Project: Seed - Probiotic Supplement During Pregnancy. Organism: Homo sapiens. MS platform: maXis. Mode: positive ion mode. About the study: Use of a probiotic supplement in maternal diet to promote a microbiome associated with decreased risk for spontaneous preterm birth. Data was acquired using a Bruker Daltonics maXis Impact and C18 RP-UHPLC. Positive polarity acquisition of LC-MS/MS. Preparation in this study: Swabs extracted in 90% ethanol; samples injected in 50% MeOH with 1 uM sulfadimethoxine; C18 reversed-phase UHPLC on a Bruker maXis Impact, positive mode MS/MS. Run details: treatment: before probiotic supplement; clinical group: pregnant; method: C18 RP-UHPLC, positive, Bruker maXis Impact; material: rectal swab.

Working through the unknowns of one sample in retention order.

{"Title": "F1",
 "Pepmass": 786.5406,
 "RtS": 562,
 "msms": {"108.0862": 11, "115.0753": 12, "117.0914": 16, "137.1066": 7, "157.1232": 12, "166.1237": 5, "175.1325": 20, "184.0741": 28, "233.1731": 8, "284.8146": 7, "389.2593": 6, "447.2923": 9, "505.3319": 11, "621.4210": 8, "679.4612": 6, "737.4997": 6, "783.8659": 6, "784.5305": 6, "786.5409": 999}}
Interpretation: Tentative composition C44H78NNaO7P+. This ion alone may not settle the call. Confidence 0.57.
Fragment ions: 786.5409 = precursor; 233.1731 = C12H25O4+; 175.1325 = C9H19O3+; 166.1237 = C10H16NO+; 157.1232 = C9H17O2+; 117.0914 = C6H13O2+; 115.0753 = C6H11O2+

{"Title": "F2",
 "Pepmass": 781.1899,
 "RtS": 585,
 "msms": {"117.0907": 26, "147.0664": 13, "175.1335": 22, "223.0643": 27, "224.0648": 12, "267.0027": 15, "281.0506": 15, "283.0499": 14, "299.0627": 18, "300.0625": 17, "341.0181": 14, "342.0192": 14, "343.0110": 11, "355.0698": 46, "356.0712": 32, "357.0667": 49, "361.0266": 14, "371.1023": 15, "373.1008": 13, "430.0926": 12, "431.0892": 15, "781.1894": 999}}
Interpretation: Not annotated.

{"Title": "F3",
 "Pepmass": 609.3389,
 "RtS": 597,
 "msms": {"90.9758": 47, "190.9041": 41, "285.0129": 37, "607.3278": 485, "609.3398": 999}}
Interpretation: Tentative composition C34H50NaO8+. This scan alone may not settle the call.
